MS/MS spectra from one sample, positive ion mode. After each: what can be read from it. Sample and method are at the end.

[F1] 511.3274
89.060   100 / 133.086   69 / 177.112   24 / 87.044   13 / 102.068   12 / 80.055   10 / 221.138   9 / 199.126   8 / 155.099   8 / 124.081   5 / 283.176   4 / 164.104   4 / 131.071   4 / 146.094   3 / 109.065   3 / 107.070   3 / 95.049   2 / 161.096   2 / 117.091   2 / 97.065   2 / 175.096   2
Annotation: Low-mass fragments fit 133.086 C6H13O3+, 89.060 C4H9O2+, 87.044 C4H7O2+. Often a marker: 133.086 (polyethylene glycol unit), 89.060 (polyethylene glycol unit); isomers are possible. Tentative formulas, best first: C28H47O8+ (score 0.44, explains 82%). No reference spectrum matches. RT = 335 s

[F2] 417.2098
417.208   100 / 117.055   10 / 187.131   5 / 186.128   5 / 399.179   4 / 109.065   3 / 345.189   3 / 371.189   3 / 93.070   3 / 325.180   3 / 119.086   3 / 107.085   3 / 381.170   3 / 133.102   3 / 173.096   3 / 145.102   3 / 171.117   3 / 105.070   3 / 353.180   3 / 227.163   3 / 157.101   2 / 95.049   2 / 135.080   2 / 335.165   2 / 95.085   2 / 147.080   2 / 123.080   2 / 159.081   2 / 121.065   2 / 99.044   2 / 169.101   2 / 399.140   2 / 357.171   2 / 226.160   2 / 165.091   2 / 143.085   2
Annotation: C18H34NaO9+; most likely C18H34O9 as [M+Na]+. No structure assigned. Likely class: Carboxylic acids and derivatives. A better scan would help confirm this. RT = 380 s.
Possible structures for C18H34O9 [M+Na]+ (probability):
- O=C(O)CCOCCCOCCCOCCCOCCCOCCC(=O)O (in silico) (0.14)
- C=CCOCCOCCOCCOCCOCCOCCOCCC(=O)O (0.07)
- not listed (0.79)
Peak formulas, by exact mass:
- 93.070 C7H9+
- 95.049 C6H7O+
- 95.085 C7H11+
- 99.044 C5H7O2+
- 105.070 C8H9+
- 107.085 C8H11+
- 109.065 C7H9O+
- 117.055 C5H9O3+
- 119.086 C9H11+
- 121.065 C8H9O+
- 123.080 C8H11O+
- 133.102 C10H13+
- 135.080 C9H11O+
- 143.085 C11H11+
- 145.102 C11H13+
- 147.080 C10H11O+
- 157.101 C12H13+
- 159.081 C11H11O+
- 165.091 C10H13O2+
- 169.101 C13H13+
- 171.117 C13H15+
- 173.096 C12H13O+
- 227.163 C11H24NaO3+
- 345.189 C15H30NaO7+ loss of C3H4O2
- 353.180 C15H29O9+ loss of C3H5Na
- 417.208 precursor

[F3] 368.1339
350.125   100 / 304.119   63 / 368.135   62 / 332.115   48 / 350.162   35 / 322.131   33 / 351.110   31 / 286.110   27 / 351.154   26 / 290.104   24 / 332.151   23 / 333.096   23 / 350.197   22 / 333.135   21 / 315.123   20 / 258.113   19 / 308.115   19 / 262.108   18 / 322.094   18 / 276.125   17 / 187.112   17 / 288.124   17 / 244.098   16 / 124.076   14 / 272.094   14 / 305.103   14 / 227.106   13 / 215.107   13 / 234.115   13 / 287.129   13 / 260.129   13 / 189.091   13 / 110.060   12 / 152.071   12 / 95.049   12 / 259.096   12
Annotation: Best ion formula, uncertain: C17H22NO8+. RT = 201 s

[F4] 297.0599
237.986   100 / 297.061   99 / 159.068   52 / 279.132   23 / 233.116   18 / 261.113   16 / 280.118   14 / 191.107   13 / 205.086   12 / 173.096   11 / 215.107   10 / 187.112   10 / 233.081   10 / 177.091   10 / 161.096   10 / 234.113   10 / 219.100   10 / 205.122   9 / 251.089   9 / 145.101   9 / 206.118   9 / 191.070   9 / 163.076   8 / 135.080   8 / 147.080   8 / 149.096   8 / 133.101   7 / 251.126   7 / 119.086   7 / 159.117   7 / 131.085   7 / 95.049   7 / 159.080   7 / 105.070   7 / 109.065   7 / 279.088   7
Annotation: Mass differences fit C3H9N to 237.986. Low-mass fragments fit 135.080 C9H11O+, 109.065 C7H9O+, 105.070 C8H9+, 95.049 C6H7O+. No confident formula. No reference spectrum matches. RT = 242 s

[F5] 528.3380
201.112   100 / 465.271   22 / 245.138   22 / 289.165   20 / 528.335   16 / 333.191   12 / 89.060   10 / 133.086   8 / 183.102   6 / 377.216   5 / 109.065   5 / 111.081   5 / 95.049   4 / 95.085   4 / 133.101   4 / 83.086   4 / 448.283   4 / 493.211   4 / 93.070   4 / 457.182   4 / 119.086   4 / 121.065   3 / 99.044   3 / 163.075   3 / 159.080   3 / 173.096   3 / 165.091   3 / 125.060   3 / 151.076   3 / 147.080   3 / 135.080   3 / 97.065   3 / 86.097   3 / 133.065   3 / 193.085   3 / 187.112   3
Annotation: C24H50NO11+; most likely C24H46O11 as [M+NH4]+. No structure assigned. RT = 360 s.
Peak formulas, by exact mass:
- 89.060 C4H9O2+
- 95.049 C6H7O+
- 95.085 C7H11+
- 109.065 C7H9O+
- 111.081 C7H11O+
- 133.086 C6H13O3+
- 183.102 C10H15O3+
- 201.112 C10H17O4+
- 245.138 C12H21O5+
- 289.165 C14H25O6+
- 465.271 C22H41O10+ loss of C2H9NO
- 528.335 precursor

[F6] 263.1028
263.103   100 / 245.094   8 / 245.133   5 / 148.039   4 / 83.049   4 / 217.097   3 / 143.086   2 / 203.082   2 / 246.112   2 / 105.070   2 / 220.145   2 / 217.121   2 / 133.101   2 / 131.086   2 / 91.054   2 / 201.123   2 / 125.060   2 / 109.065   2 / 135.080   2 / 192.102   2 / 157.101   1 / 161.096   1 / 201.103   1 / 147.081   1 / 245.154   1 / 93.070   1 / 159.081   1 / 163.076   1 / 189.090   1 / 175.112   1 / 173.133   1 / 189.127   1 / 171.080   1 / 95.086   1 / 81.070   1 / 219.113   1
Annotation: Best ion formula, uncertain: C13H15N2O4+. Possibly formed in the source. RT = 99 s.
Peak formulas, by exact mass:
- 81.070 C6H9+
- 83.049 C5H7O+
- 91.054 C7H7+
- 93.070 C7H9+
- 95.086 C7H11+
- 105.070 C8H9+
- 109.065 C7H9O+
- 125.060 C7H9O2+
- 131.086 C10H11+
- 133.101 C10H13+
- 135.080 C9H11O+
- 143.086 C11H11+
- 147.081 C10H11O+
- 148.039 C8H6NO2+
- 157.101 C12H13+
- 159.081 C11H11O+
- 161.096 C11H13O+
- 163.076 C10H11O2+
- 171.080 C12H11O+ loss of CH4N2O3
- 175.112 C12H15O+ loss of CN2O3
- 192.102 C11H14NO2+ loss of C2HNO2
- 201.103 C12H13N2O+ loss of CH2O3
- 203.082 C11H11N2O2+ loss of C2H4O2
- 217.097 C12H13N2O2+ loss of CH2O2
- 219.113 C12H15N2O2+ loss of CO2
- 263.103 precursor

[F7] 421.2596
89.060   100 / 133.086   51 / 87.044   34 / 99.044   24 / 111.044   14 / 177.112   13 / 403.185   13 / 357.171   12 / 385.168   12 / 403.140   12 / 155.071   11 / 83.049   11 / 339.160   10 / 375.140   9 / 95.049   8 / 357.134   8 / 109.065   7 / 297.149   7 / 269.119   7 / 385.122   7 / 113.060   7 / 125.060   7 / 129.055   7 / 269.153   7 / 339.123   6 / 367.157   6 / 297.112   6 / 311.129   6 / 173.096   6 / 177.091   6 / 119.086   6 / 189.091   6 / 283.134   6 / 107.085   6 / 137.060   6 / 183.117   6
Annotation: Low-mass fragments fit 155.071 C8H11O3+, 137.060 C8H9O2+, 133.086 C6H13O3+, 129.055 C6H9O3+, 125.060 C7H9O2+, 119.086 C9H11+, 113.060 C6H9O2+, 111.044 C6H7O2+, 109.065 C7H9O+, 107.085 C8H11+, 99.044 C5H7O2+, 95.049 C6H7O+, 89.060 C4H9O2+, 87.044 C4H7O2+, 83.049 C5H7O+. Often a marker: 133.086 (polyethylene glycol unit), 89.060 (polyethylene glycol unit); isomers are possible. Tentative formulas, best first: C24H37O6+ (score 0.14, explains 60%). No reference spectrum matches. RT = 305 s

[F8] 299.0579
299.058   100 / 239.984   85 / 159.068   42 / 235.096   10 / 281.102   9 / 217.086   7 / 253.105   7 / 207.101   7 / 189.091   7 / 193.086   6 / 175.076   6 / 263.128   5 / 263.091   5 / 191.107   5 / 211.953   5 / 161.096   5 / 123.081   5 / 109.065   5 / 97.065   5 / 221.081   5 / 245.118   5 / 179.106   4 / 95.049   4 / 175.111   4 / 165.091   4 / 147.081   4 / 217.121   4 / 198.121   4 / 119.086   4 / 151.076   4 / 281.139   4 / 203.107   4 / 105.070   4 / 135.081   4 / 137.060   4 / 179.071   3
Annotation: Reads as calcium adduct ion (CaC7H19N2O6S+). RT = 241 s

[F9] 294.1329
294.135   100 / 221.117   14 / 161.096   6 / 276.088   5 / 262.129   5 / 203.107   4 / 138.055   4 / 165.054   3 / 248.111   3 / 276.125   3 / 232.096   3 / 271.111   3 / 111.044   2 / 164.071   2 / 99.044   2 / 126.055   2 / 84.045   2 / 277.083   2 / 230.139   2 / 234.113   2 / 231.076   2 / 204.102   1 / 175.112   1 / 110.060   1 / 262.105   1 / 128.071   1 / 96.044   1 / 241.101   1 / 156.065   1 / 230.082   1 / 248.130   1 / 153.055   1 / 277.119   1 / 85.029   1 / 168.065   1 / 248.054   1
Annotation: Best ion formula, uncertain: C15H20NO5+. RT = 58 s.
Peak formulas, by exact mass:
- 84.045 C4H6NO+
- 85.029 C4H5O2+
- 96.044 C5H6NO+
- 99.044 C5H7O2+
- 110.060 C6H8NO+
- 111.044 C6H7O2+
- 126.055 C6H8NO2+
- 128.071 C6H10NO2+
- 138.055 C7H8NO2+
- 153.055 C8H9O3+
- 156.065 C7H10NO3+
- 161.096 C11H13O+
- 164.071 C9H10NO2+
- 165.054 C9H9O3+
- 168.065 C8H10NO3+
- 175.112 C12H15O+
- 203.107 C13H15O2+ loss of C2H5NO3
- 204.102 C12H14NO2+ loss of C3H6O3
- 221.117 C13H17O3+ loss of C2H3NO2
- 230.082 C13H12NO3+ loss of C2H8O2
- 232.096 C13H14NO3+ loss of C2H6O2
- 234.113 C13H16NO3+ loss of C2H4O2
- 294.135 precursor

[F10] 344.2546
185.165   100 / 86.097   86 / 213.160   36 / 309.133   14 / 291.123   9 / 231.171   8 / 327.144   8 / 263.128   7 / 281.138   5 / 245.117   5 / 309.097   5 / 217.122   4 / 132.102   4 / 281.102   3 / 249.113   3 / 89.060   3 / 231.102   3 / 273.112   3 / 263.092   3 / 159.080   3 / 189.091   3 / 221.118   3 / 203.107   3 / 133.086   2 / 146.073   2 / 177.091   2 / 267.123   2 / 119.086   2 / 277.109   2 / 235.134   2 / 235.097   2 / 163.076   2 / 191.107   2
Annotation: Tentatively Val-Leu-Ile, CCC(C)C(NC(=O)C(CC(C)C)NC(=O)C(N)C(C)C)C(=O)O or a related isomer (C17H33N3O4, [M+H]+). Likely class: Polypeptides. RT = 283 s.
Peak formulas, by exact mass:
- 86.097 C5H12N+
- 185.165 C10H21N2O+
- 213.160 C11H21N2O2+
- 231.171 C11H23N2O3+

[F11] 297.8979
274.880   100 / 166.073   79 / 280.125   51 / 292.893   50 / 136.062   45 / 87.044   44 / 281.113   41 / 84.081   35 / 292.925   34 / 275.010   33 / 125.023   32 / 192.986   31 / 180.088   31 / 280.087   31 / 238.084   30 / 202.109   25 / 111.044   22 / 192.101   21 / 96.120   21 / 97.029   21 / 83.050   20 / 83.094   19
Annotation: Low-mass fragments fit 97.029 C5H5O2+, 87.044 C4H7O2+, 84.081 C5H10N+, 83.050 C5H7O+. Often a marker: 84.081 (lysine or pipecolate immonium); isomers are possible. No confident formula. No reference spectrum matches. RT = 52 s

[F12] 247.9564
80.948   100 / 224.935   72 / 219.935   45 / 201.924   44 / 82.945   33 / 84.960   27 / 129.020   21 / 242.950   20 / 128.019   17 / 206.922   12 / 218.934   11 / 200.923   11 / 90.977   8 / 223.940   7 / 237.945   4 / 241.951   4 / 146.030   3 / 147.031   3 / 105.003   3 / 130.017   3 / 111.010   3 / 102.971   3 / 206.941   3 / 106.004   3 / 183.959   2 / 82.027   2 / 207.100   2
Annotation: Reads as inorganic or metal-containing ion. RT = 39 s

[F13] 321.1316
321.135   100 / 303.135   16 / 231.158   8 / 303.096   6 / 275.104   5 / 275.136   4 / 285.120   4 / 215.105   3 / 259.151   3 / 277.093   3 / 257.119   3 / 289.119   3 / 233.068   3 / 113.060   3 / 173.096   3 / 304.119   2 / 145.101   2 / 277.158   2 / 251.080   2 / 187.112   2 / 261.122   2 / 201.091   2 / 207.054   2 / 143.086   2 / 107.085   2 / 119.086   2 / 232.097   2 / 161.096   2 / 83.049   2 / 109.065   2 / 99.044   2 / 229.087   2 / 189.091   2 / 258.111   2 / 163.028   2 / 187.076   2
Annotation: Low-mass fragments fit 173.096 C12H13O+, 145.101 C11H13+, 143.086 C11H11+, 119.086 C9H11+, 113.060 C6H9O2+, 109.065 C7H9O+, 107.085 C8H11+, 99.044 C5H7O2+, 83.049 C5H7O+. No confident formula. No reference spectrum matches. RT = 175 s

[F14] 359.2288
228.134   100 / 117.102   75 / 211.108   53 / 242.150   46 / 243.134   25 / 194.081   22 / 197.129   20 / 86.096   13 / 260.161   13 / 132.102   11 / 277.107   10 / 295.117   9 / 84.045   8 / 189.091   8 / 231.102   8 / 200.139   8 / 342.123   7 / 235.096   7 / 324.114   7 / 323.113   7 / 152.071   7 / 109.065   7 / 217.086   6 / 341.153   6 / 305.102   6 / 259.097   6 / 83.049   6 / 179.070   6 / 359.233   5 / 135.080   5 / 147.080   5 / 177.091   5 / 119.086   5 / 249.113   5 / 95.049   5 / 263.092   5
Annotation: Best ion formula, uncertain: C16H31N4O5+. RT = 216 s.
Possible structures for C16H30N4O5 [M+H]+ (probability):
- Val-Gln-Ile, CCC(C)C(NC(=O)C(CCC(N)=O)NC(=O)C(N)C(C)C)C(=O)O (0.14)
- Val-Gln-Leu, CC(C)CC(NC(=O)C(CCC(N)=O)NC(=O)C(N)C(C)C)C(=O)O (0.11)
- Leu-Asn-Ile, CCC(C)C(NC(=O)C(CC(N)=O)NC(=O)C(N)CC(C)C)C(=O)O (0.06)
- not listed (0.69)
Peak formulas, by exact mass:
- 83.049 C5H7O+
- 84.045 C4H6NO+
- 86.096 C5H12N+
- 95.049 C6H7O+
- 109.065 C7H9O+
- 117.102 C5H13N2O+
- 119.086 C9H11+
- 132.102 C6H14NO2+
- 135.080 C9H11O+
- 147.080 C10H11O+
- 152.071 C8H10NO2+
- 177.091 C11H13O2+
- 179.070 C10H11O3+
- 189.091 C12H13O2+
- 194.081 C10H12NO3+
- 197.129 C10H17N2O2+
- 200.139 C9H18N3O2+
- 211.108 C10H15N2O3+
- 228.134 C10H18N3O3+
- 242.150 C11H20N3O3+
- 243.134 C11H19N2O4+
- 260.161 C11H22N3O4+ loss of C5H9NO
- 359.233 precursor

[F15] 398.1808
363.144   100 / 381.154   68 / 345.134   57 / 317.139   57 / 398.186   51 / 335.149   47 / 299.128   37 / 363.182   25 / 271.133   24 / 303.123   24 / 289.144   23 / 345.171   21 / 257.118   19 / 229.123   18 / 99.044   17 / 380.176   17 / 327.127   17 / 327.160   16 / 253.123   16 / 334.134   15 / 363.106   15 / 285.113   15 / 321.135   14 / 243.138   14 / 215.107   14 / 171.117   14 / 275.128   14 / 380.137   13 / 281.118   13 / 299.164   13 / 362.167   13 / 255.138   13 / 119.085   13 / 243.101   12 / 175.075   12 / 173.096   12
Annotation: Mass differences fit NH3 to 381.154, H2O + NH3 to 363.144. Tentative formulas, best first: C19H28NO8+ (score 0.89, explains 72%). If right, neutral C19H24O8, [M+NH4]+. Assuming C19H28NO8+: main product ions: 381.154 C19H25O8+, 363.144 C19H23O7+, 345.134 C19H21O6+, 335.149 C18H23O6+, 317.139 C18H21O5+, 303.123 C17H19O5+, 299.128 C18H19O4+, 289.144 C17H21O4+, 285.113 C17H17O4+, 281.118 C18H17O3+, 275.128 C16H19O4+, 271.133 C17H19O3+, 257.118 C16H17O3+, 255.138 C17H19O2+, 253.123 C17H17O2+, 243.138 C16H19O2+, 229.123 C15H17O2+, 215.107 C14H15O2+, 175.075 C11H11O2+, 173.096 C12H13O+, 171.117 C13H15+, 119.085 C9H11+, 99.044 C5H7O2+. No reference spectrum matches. RT = 296 s

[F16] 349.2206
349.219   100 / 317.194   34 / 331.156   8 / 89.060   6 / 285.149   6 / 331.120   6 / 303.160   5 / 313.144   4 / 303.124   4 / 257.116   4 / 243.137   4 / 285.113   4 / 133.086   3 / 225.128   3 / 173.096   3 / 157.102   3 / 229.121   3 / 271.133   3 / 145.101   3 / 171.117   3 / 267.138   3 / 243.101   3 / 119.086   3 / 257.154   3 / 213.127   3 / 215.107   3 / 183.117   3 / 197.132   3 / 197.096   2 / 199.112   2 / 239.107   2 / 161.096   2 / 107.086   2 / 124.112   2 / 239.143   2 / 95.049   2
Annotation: Best ion formula, uncertain: C20H30NO4+. What was isolated is the M+1 isotope of that ion. RT = 297 s

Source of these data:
Source given for the study: environmental samples
Instrument: Q Exactive
Material: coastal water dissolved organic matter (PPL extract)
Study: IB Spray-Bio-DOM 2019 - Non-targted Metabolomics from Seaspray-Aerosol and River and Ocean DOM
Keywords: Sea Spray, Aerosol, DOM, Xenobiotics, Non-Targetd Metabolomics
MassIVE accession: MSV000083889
